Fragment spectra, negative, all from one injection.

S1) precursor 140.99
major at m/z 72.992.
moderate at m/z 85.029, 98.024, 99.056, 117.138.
No formula scored well. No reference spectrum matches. tR 774 s. Collision energy 30.

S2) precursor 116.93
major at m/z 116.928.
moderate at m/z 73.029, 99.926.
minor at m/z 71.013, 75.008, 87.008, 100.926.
No formula scored well. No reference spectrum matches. tR 777 s. Collision energy 30.

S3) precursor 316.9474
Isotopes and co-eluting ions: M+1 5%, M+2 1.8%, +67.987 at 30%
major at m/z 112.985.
Likely salt cluster ion: C5H5O10Na4-. Estimated probability 0.91. tR 757 s. Collision energy 30.

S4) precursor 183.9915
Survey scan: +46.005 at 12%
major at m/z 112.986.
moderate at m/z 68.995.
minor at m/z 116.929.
Best ion formula, uncertain: C3HF6O2-. The selected precursor is its M+1 isotope peak. Estimated probability 0.70. tR 783 s. Collision energy 30.

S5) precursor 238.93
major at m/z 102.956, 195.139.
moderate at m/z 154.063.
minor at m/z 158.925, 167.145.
Likely inorganic or metal-containing ion. Estimated probability 0.80. The spectrum may be mixed. tR 771 s. Collision energy 30.

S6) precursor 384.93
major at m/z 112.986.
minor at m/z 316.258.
Likely salt cluster ion: C3H10O13P2Na3-. Estimated probability 0.76. tR 778 s. Collision energy 30.

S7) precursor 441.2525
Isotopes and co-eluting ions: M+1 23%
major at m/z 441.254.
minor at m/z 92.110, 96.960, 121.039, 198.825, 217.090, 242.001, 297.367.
No formula scored well. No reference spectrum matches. tR 813 s. Collision energy 30.

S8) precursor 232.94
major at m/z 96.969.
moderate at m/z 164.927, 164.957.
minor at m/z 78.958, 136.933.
Likely inorganic or metal-containing ion. Estimated probability 0.80. tR 765 s. Collision energy 30.

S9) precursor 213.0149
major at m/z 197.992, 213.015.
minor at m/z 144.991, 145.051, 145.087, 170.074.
No formula scored well. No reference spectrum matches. tR 784 s. Collision energy 30.

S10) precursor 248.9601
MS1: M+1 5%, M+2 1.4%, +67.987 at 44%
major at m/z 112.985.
Likely inorganic or metal-containing ion. Estimated probability 0.65. tR 758 s. Collision energy 30.

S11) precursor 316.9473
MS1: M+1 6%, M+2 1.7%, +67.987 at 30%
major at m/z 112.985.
Likely salt cluster ion: C5H5O10Na4-. A better scan would help confirm this. Estimated probability 0.89. tR 779 s. Collision energy 30.

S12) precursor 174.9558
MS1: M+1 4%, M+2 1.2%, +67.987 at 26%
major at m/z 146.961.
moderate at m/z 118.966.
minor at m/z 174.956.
Likely calcium adduct ion: CaC3H3O6-. Estimated probability 0.89. tR 781 s. Collision energy 30.

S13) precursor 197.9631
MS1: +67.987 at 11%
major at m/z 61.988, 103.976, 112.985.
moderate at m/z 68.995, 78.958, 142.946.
Likely salt cluster ion: C2NO5F3Na-. Estimated probability 0.97. tR 809 s. Collision energy 30.

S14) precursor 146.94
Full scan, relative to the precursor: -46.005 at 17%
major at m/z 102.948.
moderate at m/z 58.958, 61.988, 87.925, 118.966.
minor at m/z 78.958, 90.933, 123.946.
Likely inorganic or metal-containing ion. Estimated probability 0.80. tR 794 s. Collision energy 30.

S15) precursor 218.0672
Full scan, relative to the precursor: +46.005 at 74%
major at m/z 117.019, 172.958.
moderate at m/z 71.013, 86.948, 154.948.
Fragments with one fitting formula: 117.019 C4H5O4-, 71.013 C3H3O2-. No formula scored well. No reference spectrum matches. tR 792 s. Collision energy 30.

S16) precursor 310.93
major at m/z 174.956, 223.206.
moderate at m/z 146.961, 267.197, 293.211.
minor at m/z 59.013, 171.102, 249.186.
Likely inorganic or metal-containing ion. A better scan would help confirm this. Estimated probability 0.78. The spectrum may be mixed. tR 772 s. Collision energy 30.

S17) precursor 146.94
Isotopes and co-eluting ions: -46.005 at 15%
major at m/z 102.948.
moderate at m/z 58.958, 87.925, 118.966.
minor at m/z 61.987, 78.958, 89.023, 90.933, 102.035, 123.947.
Likely inorganic or metal-containing ion. Estimated probability 0.80. tR 759 s. Collision energy 30.

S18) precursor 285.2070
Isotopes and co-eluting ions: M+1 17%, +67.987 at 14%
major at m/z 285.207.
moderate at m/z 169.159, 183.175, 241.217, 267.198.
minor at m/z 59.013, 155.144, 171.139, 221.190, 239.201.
Fragments with one fitting formula: 171.139 C10H19O2-, 169.159 C11H21O-, 155.144 C10H19O-. No formula scored well. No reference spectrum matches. tR 774 s. Collision energy 30.

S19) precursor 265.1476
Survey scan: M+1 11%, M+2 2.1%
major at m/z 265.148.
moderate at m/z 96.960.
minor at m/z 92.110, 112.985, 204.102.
No formula scored well. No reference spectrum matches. tR 799 s. Collision energy 30.

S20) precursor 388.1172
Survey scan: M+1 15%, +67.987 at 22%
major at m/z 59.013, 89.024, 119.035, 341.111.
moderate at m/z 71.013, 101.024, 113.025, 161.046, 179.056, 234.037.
Fragments with one fitting formula: 161.046 C6H9O5-, 119.035 C4H7O4-, 113.025 C5H5O3-, 101.024 C4H5O3-, 89.024 C3H5O3-, 71.013 C3H3O2-. Commonly read as 113.025 (hexuronic acid or hexose fragment), 89.024 (lactate), though other structures fit. No formula scored well. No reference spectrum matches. tR 762 s. Collision energy 30.

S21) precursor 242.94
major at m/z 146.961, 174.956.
Likely inorganic or metal-containing ion. A better scan would help confirm this. Estimated probability 0.78. tR 776 s. Collision energy 30.

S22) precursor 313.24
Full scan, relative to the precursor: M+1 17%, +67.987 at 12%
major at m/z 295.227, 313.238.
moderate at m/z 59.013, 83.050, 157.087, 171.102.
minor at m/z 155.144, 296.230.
Fragments with one fitting formula: 171.102 C9H15O3-, 157.087 C8H13O3-, 83.050 C5H7O-. No formula scored well. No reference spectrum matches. tR 805 s. Collision energy 30.

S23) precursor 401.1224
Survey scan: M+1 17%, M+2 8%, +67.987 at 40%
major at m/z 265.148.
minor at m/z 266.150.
No formula scored well. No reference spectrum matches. tR 770 s. Collision energy 30.

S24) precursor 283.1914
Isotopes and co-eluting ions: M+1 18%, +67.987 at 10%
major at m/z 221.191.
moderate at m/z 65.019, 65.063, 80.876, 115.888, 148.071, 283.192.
No formula scored well. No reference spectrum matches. tR 818 s. Collision energy 30.

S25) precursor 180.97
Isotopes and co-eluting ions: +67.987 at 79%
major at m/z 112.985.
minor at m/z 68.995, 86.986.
Likely inorganic or metal-containing ion. Estimated probability 0.80. tR 792 s. Collision energy 30.

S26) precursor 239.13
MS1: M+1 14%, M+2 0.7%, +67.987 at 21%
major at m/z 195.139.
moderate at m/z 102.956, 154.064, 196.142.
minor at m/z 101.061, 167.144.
Fragments with one fitting formula: 167.144 C11H19O-, 101.061 C5H9O2-. No formula scored well. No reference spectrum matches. tR 763 s. Collision energy 30.

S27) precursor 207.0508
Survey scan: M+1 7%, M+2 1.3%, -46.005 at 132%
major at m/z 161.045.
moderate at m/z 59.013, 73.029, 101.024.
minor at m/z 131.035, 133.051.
Fragments with one fitting formula: 161.045 C6H9O5-, 101.024 C4H5O3-. Commonly read as 161.045 (hexose fragment), though other structures fit. No formula scored well. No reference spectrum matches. tR 799 s. Collision energy 30.

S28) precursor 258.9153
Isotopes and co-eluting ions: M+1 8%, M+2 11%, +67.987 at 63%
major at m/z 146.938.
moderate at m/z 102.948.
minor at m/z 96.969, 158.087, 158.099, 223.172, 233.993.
Likely inorganic or metal-containing ion. Estimated probability 0.80. tR 780 s. Collision energy 30.

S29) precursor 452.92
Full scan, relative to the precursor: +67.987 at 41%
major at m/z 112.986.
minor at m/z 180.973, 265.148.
Likely salt cluster ion: C7H3O10F6Na4-. Estimated probability 0.91. tR 769 s. Collision energy 30.

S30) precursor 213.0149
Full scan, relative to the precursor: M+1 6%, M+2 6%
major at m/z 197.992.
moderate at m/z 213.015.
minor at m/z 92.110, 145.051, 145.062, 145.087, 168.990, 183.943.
No formula scored well. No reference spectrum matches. tR 756 s. Collision energy 30.

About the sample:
Organism: Zea mays
Instrument: Thermo Q Exactive Orbitrap
Method: negative mode
Material: Maize kernel
Treatment: control temperature (normal day / normal night)
Time: 16 days after pollination
Sample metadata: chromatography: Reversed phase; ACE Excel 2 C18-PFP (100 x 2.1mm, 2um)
Data set: 2014 Biotron Experiment Metabolites
